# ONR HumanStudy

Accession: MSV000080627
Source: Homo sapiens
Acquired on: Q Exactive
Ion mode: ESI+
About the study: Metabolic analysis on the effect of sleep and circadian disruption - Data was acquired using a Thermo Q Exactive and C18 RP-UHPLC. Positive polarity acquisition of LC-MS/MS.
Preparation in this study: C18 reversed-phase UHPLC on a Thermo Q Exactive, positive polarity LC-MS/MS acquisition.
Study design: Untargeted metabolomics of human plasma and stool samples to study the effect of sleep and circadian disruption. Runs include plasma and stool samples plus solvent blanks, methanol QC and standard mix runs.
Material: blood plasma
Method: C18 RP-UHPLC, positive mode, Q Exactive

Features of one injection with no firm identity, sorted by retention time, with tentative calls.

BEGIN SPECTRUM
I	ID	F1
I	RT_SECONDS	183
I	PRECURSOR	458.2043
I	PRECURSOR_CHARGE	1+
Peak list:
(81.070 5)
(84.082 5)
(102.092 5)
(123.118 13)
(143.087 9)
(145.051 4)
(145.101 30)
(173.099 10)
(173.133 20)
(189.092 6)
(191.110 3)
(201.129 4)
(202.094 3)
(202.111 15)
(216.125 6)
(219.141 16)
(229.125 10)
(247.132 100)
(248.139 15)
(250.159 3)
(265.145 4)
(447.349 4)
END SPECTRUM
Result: Small ions: 173.133 C13H17+, 145.101 C11H13+, 102.092 C5H12NO+, 81.070 C6H9+.

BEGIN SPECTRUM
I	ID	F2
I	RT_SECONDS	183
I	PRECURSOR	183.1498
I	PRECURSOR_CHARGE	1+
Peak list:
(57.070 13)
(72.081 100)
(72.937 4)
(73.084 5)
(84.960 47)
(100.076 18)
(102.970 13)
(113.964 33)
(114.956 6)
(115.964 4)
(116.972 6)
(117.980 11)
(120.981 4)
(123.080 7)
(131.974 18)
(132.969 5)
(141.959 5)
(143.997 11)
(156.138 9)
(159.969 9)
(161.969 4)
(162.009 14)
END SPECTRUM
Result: Likely formula C10H18N2O ([M+H]+, ion C10H19N2O+). Much of the strong signal is not assigned to this ion.

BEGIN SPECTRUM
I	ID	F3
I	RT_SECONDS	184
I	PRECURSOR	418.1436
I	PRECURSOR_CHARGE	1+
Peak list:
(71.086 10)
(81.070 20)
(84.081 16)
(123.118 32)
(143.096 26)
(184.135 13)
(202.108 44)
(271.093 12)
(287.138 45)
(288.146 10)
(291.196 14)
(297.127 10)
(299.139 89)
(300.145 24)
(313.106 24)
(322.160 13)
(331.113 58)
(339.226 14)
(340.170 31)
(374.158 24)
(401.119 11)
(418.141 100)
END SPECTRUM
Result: Small ions: 84.081 C5H10N+, 81.070 C6H9+, 71.086 C5H11+. Possible markers: 84.081 (lysine or pipecolate immonium). Ranked ion formulas (unconfirmed): C17H28N3O5S2+, score 0.11.

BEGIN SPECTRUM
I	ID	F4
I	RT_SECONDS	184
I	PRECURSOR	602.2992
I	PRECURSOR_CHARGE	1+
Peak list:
(81.070 5) [C6H9+]
(84.045 7) [C4H6NO+]
(95.086 5) [C7H11+]
(98.061 5)
(126.055 35) [C6H8NO2+]
(133.102 4)
(138.055 100) [C7H8NO2+]
(144.067 19)
(168.065 36) [C8H10NO3+]
(179.779 3)
(186.076 28) [C8H12NO4+]
(194.092 3)
(202.110 4)
(204.087 71) [C8H14NO5+]
(205.092 4)
(280.062 3)
(283.244 6) [C18H35S+]
END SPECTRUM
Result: Ion formula probably C29H48NO10S+.

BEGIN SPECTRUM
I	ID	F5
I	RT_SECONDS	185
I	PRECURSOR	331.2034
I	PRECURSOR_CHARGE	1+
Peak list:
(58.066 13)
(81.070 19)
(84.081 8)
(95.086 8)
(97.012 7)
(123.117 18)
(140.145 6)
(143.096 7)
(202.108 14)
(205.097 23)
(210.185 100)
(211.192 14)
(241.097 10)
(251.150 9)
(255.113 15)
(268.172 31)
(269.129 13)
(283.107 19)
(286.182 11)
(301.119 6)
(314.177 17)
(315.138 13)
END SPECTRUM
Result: Precursor loses NH3 to 314.177, CH3NO to 286.182. Small ions: 123.117 C9H15+, 95.086 C7H11+, 84.081 C5H10N+, 81.070 C6H9+, 58.066 C3H8N+. Ranked ion formulas (unconfirmed): C16H31N2O3S+, score 0.29.

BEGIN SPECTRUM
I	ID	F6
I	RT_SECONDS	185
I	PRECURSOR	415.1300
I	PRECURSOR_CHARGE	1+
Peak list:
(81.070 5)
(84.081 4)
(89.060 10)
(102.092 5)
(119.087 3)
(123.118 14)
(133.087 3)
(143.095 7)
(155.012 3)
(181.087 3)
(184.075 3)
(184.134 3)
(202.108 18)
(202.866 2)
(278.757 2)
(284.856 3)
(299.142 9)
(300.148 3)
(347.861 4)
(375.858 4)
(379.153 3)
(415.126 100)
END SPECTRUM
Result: Precursor loses HCl to 379.153. Small ions: 102.092 C5H12NO+, 89.060 C4H9O2+, 84.081 C5H10N+, 81.070 C6H9+. Possible markers: 89.060 (polyethylene glycol unit), 84.081 (lysine or pipecolate immonium).

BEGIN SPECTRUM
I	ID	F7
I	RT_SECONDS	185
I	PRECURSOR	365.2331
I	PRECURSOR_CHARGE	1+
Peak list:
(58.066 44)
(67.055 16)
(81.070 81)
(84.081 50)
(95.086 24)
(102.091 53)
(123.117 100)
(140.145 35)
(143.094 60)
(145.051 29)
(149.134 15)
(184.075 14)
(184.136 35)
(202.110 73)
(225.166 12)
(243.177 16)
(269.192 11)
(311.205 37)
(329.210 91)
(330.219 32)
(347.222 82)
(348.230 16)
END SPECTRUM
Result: Precursor loses H2O to 347.222. Small ions: 123.117 C9H15+, 95.086 C7H11+, 84.081 C5H10N+, 81.070 C6H9+, 67.055 C5H7+, 58.066 C3H8N+. Possible markers: 84.081 (lysine or pipecolate immonium).

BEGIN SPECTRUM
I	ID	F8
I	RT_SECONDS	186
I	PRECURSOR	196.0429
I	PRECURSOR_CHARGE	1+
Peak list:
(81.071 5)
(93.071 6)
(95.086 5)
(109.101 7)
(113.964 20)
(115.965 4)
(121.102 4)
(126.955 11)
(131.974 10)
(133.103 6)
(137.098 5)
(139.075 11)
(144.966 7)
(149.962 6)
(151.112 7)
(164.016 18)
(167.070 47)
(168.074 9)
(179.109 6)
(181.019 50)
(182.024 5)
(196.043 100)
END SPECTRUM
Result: Ion formula probably C9H10NO2S+. The call may need more than this one scan.

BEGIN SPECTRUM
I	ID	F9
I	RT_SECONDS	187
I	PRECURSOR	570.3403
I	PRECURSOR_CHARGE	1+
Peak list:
(60.081 6) [C3H10N+]
(86.096 19) [C5H12N+]
(89.060 4) [C4H9O2+]
(104.107 100) [C5H14NO+]
(105.112 6)
(125.001 5)
(184.073 100) [C5H15NO4P+]
(185.080 7)
(412.217 6)
(452.250 5)
(534.330 5)
(552.342 6)
END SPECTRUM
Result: A weak lead: LPC 18:1;O3, C26H52NO10P, [M+H]+. This scan alone may not settle the call.

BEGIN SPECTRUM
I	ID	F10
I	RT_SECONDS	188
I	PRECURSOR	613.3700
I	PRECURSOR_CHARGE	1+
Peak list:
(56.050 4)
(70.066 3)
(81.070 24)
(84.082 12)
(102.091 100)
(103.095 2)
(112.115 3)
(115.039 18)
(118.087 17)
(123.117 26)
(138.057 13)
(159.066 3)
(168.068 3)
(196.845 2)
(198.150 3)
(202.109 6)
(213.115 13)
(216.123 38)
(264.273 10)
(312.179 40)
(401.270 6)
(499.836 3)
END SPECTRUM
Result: Small ions: 123.117 C9H15+, 115.039 C5H7O3+, 84.082 C5H10N+, 81.070 C6H9+.

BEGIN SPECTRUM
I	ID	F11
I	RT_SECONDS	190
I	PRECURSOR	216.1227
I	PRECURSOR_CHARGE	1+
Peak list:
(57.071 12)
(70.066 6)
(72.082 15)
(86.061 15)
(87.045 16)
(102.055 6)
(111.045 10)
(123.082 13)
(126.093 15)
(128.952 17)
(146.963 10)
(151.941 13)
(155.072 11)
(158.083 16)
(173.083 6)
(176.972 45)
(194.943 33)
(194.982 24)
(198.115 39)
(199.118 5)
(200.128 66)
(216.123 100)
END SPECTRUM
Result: Ion formula probably C10H18NO4+.

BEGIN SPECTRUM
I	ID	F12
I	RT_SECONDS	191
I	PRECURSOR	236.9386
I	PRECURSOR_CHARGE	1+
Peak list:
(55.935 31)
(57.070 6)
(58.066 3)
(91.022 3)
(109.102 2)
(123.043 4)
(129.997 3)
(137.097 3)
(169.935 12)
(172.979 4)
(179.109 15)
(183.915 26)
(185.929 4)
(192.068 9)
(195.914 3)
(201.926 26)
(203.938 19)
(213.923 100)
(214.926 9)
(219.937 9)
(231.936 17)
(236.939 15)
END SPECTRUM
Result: Likely inorganic or metal-containing ion.

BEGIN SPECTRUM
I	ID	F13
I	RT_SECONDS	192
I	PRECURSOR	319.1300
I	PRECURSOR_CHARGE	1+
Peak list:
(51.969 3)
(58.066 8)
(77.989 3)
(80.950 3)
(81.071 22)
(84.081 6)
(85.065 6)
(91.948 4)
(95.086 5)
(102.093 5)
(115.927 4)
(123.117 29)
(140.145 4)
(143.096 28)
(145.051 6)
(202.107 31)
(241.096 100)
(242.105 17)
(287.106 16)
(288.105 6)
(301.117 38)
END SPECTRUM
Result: Small ions: 123.117 C9H15+, 95.086 C7H11+, 85.065 C5H9O+, 84.081 C5H10N+, 81.071 C6H9+, 58.066 C3H8N+. Ranked ion formulas (unconfirmed): C16H19N2O5+, score 0.29.

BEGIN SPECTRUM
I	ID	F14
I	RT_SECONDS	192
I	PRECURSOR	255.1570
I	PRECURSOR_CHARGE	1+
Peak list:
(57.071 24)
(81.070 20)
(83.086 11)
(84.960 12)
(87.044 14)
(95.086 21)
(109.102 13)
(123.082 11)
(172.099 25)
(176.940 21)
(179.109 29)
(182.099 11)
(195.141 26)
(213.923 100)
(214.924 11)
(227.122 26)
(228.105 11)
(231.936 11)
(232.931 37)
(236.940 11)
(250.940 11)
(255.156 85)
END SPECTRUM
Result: Small ions: 87.044 C4H7O2+, 83.086 C6H11+, 57.071 C4H9+.

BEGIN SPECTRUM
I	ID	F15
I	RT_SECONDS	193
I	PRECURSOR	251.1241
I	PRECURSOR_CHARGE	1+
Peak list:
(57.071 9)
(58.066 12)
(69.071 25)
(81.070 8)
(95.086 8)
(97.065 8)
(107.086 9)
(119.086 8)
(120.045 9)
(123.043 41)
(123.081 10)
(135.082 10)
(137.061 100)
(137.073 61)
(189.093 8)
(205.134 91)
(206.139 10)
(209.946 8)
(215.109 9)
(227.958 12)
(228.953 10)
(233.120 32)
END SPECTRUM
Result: Small ions: 123.081 C8H11O+, 107.086 C8H11+, 97.065 C6H9O+, 95.086 C7H11+, 81.070 C6H9+, 58.066 C3H8N+, 57.071 C4H9+.

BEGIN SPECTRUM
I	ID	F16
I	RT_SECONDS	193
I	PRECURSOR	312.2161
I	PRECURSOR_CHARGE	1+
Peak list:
(57.071 2)
(60.078 2)
(60.081 14) [C3H10N+]
(67.055 7) [C5H7+]
(69.070 2)
(81.071 6) [C6H9+]
(84.081 3)
(85.028 100) [C4H5O2+]
(86.032 5)
(95.086 3)
(107.086 2)
(109.102 8)
(123.117 11) [C9H15+]
(133.103 7)
(143.096 5)
(144.103 3)
(151.113 6)
(202.110 6)
(253.146 5)
(268.101 8)
(288.930 2)
(312.216 42) [C17H30NO4+ precursor]
END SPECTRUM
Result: Likely the lipid CAR 10:2 (C17H29NO4, [M+H]+).

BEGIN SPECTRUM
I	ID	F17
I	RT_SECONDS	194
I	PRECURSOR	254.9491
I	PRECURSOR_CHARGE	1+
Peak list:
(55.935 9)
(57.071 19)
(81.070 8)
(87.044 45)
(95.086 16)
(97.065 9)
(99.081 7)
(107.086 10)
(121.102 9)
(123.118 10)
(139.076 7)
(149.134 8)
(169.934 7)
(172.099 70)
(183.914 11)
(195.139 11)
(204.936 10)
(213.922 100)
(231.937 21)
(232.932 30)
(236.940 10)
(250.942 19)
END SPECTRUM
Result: Likely inorganic or metal-containing ion. This scan alone may not settle the call.

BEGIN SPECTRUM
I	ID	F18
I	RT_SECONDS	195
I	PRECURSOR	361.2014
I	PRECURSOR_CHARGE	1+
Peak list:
(57.071 5) [C4H9+]
(81.070 13) [C6H9+]
(93.071 6) [C7H9+]
(95.086 5) [C7H11+]
(97.065 10) [C6H9O+]
(105.071 7) [C8H9+]
(121.065 41) [C8H9O+]
(123.082 7)
(123.118 12)
(135.082 8)
(143.096 8)
(145.103 9)
(147.118 6)
(163.112 61) [C11H15O+]
(164.117 6)
(202.108 11)
(267.174 11) [C19H23O+ (loss of C2H6O4)]
(269.192 5)
(309.188 8)
(327.201 9)
(343.196 8)
(361.200 100) [C21H29O5+ precursor]
END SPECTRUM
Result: [M+H]+ of C21H28O5; best candidate, uncertain: Cortisone, CC12CCC(=O)C=C1CCC1C2C(=O)CC2(C)C1CCC2(O)C(=O)CO.
Ranked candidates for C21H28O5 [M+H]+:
- Cortisone, CC12CCC(=O)C=C1CCC1C2C(=O)CC2(C)C1CCC2(O)C(=O)CO: 0.55
- aldosterone hemiacetal, CC12CCC(=O)C=C1CCC1C2C2CC3(C(O)O2)C(C(=O)CO)CCC13: 0.07
- Cinerin ii, CC=CCC1=C(C)C(OC(=O)C2C(C=C(C)C(=O)OC)C2(C)C)CC1=O: 0.04
- CC12CCC(=O)C=C1CCC1C2C(=O)CC2(CO)C(C(=O)CO)CCC12 (in silico): 0.03
- something else: 0.31

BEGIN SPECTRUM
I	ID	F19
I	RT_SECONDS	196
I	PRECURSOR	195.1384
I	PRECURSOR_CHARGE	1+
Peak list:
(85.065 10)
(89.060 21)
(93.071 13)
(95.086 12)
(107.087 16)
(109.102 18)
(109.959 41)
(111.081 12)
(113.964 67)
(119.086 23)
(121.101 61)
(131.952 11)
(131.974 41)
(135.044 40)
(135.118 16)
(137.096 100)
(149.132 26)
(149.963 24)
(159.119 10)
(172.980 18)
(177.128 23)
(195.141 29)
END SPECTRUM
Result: Likely formula C12H18O2 ([M+H]+, ion C12H19O2+).

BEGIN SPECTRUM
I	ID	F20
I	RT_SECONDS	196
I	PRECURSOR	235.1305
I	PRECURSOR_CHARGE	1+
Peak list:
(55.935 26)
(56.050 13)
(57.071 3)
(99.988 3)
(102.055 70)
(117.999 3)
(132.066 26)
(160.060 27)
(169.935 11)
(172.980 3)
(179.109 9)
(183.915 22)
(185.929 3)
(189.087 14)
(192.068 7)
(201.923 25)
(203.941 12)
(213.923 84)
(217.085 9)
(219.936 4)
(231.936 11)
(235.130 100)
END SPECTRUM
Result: Ion formula probably C12H20NaO3+. This ion alone may not settle the call. Much of the strong signal is not assigned to this ion.

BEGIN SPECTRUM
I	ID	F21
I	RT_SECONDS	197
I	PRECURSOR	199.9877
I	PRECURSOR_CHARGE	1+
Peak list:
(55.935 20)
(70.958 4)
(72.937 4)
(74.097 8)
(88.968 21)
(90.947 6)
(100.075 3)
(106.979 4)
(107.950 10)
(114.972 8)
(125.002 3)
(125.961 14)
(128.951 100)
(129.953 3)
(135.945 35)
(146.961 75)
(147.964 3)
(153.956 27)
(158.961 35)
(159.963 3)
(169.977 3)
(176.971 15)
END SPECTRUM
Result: Likely inorganic or metal-containing ion.

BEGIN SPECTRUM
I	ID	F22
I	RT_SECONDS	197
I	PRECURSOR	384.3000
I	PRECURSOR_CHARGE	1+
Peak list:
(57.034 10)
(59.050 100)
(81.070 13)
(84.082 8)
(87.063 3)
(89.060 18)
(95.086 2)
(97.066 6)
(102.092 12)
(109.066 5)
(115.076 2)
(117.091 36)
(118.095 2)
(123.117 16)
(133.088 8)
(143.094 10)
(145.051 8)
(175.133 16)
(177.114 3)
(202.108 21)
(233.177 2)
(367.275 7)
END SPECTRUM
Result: Small ions: 123.117 C9H15+, 102.092 C5H12NO+, 97.066 C6H9O+, 89.060 C4H9O2+, 84.082 C5H10N+, 81.070 C6H9+, 59.050 C3H7O+, 57.034 C3H5O+. Possible markers: 89.060 (polyethylene glycol unit).
